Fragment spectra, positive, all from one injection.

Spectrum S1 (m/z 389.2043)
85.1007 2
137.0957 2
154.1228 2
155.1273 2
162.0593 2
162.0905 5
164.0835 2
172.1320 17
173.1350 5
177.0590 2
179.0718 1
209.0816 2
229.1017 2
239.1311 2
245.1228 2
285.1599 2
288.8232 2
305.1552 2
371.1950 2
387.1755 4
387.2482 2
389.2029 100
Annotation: Losses from the precursor: H2O to 371.1950. Low-mass fragments fit 154.1228 C9H16NO+. Elutes at 114 s.

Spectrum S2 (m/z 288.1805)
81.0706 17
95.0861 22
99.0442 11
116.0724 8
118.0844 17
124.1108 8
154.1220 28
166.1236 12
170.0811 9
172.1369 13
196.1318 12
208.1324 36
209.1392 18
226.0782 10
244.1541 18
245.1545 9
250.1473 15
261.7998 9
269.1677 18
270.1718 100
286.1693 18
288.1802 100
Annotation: Ion formula C14H26NO5+; adduct and structure open. A better scan would help confirm this. Elutes at 114 s.

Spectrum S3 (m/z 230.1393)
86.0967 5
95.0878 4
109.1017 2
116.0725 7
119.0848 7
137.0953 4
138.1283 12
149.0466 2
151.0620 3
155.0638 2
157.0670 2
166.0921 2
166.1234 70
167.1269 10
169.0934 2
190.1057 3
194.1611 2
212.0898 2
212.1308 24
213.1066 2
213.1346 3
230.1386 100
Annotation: Ion formula probably C11H20NO4+. A better scan would help confirm this. Elutes at 115 s.
Peak assignments: 86.0967 = C5H12N+; 119.0848 = C9H11+; 137.0953 = C9H13O+; 138.1283 = C9H16N+; 166.1234 = C10H16NO+; 230.1386 = precursor

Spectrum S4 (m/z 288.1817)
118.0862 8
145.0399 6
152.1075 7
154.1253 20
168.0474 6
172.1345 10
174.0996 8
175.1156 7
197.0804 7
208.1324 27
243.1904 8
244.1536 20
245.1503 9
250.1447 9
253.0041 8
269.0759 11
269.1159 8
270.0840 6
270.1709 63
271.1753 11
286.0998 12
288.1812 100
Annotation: Losses from the precursor: H2O to 270.1709. Low-mass fragments fit 152.1075 C9H14NO+, 118.0862 C5H12NO2+. Elutes at 115 s.

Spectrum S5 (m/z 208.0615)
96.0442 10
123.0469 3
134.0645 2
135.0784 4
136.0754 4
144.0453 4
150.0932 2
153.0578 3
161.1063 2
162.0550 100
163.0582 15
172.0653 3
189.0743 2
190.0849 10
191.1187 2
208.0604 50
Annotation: Ion C10H10NO4+, likely [M+H]+ of C10H9NO4; structure open. A better scan would help confirm this. Elutes at 116 s.
Peak assignments: 96.0442 = C5H6NO+; 162.0550 = C9H8NO2+; 208.0604 = precursor
Ranked candidates for C10H9NO4 [M+H]+: 2-(7-hydroxy-2-oxo-1,3-dihydroindol-3-yl)acetic acid, O=C(O)CC1C(=O)Nc2c(O)cccc21: 0.11; 2-(6-hydroxy-2-oxo-1,3-dihydroindol-3-yl)acetic acid, O=C(O)CC1C(=O)Nc2cc(O)ccc21: 0.04; other: 0.85

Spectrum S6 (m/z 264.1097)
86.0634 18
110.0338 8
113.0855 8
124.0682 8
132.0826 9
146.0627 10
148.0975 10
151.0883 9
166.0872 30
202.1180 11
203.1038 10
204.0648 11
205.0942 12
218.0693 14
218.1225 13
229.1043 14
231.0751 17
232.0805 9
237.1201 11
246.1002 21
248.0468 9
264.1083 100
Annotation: Losses from the precursor: H2O to 246.1002. Low-mass fragments fit 148.0975 C6H14NO3+. Elutes at 116 s.

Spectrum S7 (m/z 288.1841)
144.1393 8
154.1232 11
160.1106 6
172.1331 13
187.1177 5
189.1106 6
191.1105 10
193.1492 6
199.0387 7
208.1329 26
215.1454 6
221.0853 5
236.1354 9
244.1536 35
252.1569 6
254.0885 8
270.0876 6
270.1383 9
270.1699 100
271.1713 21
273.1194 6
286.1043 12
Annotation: Low-mass fragments fit 154.1232 C9H16NO+. Elutes at 116 s.

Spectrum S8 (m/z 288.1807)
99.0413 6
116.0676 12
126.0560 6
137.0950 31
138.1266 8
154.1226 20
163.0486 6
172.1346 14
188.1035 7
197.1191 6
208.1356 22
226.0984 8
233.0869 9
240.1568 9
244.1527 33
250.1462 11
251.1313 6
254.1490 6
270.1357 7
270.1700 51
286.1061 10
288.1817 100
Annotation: Ion formula probably C14H26NO5+. Elutes at 117 s.

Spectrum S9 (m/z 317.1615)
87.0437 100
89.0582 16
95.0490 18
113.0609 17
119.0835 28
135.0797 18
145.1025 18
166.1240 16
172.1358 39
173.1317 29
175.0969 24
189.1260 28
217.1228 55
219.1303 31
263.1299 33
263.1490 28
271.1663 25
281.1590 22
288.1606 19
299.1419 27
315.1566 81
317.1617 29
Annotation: Losses from the precursor: 3 H2O to 263.1299. Low-mass fragments fit 95.0490 C6H7O+, 87.0437 C4H7O2+. Elutes at 117 s.

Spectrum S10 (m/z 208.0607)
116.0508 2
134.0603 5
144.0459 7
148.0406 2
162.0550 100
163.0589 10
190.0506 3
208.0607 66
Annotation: Ion C10H10NO4+, likely [M+H]+ of C10H9NO4; structure open. A better scan would help confirm this. Elutes at 119 s.
Peak assignments: 134.0603 = C8H8NO+; 162.0550 = C9H8NO2+; 208.0607 = precursor
Ranked candidates for C10H9NO4 [M+H]+: 2-(6-hydroxy-2-oxo-1,3-dihydroindol-3-yl)acetic acid, O=C(O)CC1C(=O)Nc2cc(O)ccc21: 0.07; 2-(7-hydroxy-2-oxo-1,3-dihydroindol-3-yl)acetic acid, O=C(O)CC1C(=O)Nc2c(O)cccc21: 0.06; 2-(5-hydroxy-2-oxo-1,3-dihydroindol-3-yl)acetic acid, O=C(O)CC1C(=O)Nc2ccc(O)cc21 (in silico): 0.04; other: 0.83

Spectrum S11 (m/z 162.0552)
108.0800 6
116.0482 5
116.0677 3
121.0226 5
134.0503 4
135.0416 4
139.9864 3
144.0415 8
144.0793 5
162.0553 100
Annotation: Ion formula C9H8NO2+; adduct and structure open. A better scan would help confirm this. Elutes at 119 s.

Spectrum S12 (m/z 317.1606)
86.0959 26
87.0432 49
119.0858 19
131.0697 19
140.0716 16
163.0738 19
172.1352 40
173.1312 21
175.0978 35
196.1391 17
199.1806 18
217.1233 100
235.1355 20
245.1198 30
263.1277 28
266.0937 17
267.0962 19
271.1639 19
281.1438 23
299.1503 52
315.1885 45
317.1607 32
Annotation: Losses from the precursor: H2O to 299.1503. Formula candidates: C16H21N4O3+ 0.77. If right, neutral C16H20N4O3, [M+H]+. Assuming C16H21N4O3+: fragments: 299.1503 C16H19N4O2+, 217.1233 C14H17O2+, 175.0978 C9H11N4+, 140.0716 C7H10NO2+, 131.0697 C6H11O3+, 119.0858 C9H11+, 86.0959 C5H12N+. Elutes at 120 s.

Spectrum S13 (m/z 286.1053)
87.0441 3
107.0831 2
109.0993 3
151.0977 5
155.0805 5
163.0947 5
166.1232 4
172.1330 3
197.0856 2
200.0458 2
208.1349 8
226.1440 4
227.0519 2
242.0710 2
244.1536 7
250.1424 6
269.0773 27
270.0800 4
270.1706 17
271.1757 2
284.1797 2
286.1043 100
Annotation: Ion formula probably C14H17NNaO4+. This ion alone may not settle the call. Elutes at 121 s.

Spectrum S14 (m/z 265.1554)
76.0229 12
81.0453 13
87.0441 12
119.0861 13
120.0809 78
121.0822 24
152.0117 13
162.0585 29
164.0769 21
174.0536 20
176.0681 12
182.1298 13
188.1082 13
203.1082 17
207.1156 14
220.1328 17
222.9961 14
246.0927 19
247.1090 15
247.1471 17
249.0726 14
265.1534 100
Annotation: Low-mass fragments fit 120.0809 C8H10N+, 119.0861 C9H11+, 87.0441 C4H7O2+, 81.0453 C4H5N2+. Commonly read as 120.0809 (phenylalanine immonium), though other structures fit. Elutes at 121 s.

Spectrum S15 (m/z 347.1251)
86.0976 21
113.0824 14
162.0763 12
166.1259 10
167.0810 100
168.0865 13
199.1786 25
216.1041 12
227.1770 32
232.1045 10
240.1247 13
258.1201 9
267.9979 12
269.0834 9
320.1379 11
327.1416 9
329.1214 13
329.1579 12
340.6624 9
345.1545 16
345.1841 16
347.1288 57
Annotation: Low-mass fragments fit 162.0763 C6H12NO4+, 113.0824 C4H9N4+. Elutes at 121 s.

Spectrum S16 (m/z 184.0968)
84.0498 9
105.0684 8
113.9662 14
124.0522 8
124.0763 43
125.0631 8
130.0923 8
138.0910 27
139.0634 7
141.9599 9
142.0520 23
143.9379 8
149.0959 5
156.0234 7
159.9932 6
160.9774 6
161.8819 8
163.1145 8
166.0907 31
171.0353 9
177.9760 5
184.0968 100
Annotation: Ion C9H14NO3+, likely [M+H]+ of C9H13NO3; structure open. Elutes at 121 s.

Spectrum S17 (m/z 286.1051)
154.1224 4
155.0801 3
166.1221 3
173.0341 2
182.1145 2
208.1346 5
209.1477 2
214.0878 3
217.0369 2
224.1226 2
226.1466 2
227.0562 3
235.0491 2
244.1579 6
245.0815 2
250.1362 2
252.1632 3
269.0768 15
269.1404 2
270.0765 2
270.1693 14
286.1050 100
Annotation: Ion formula C14H17NNaO4+; adduct and structure open. This ion alone may not settle the call. Elutes at 122 s.

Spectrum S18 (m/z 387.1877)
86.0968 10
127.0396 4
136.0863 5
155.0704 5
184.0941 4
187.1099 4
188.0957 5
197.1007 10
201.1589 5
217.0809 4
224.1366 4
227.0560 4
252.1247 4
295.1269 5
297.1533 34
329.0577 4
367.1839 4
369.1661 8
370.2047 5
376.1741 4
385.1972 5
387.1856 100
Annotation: Low-mass fragments fit 155.0704 C8H11O3+, 127.0396 C6H7O3+, 86.0968 C5H12N+. Commonly read as 86.0968 (leucine or isoleucine immonium), though other structures fit. Elutes at 122 s.

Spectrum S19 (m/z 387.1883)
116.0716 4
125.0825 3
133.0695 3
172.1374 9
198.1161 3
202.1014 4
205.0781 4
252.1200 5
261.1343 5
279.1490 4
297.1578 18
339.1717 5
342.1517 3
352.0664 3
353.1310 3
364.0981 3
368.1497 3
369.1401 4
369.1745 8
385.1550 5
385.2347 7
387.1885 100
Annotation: Low-mass fragments fit 125.0825 C5H9N4+. Elutes at 123 s.

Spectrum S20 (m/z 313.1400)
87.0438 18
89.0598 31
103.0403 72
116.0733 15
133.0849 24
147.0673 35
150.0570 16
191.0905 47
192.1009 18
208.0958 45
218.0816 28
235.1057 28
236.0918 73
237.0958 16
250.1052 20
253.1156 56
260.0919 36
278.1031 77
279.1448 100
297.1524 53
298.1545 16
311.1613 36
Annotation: Ion C14H21N2O6+, likely [M+NH4]+ of C14H17NO6; structure open. Elutes at 124 s.

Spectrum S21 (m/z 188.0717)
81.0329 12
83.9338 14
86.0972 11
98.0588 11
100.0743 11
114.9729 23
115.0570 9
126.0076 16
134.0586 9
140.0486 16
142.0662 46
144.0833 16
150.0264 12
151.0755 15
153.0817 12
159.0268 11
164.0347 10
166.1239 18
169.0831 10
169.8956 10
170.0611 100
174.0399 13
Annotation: Losses from the precursor: H2O to 170.0611, CH2O2 to 142.0662. Elutes at 124 s.

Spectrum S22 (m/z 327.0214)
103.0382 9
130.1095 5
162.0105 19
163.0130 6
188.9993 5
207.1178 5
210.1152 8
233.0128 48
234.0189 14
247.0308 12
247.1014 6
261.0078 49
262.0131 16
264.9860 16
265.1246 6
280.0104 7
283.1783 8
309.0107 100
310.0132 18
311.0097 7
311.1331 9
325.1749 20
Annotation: Ion formula probably C13H12ClN2O4S+. A better scan would help confirm this. Elutes at 125 s.

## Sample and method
Sample origin: Homo sapiens
Mass spectrometer: maXis impact HD
Sample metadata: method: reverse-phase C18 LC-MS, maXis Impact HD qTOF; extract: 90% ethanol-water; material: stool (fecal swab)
Study: American Gut Phase 1 - Metabolomics
Keywords: human, stool, fecal, metabolome
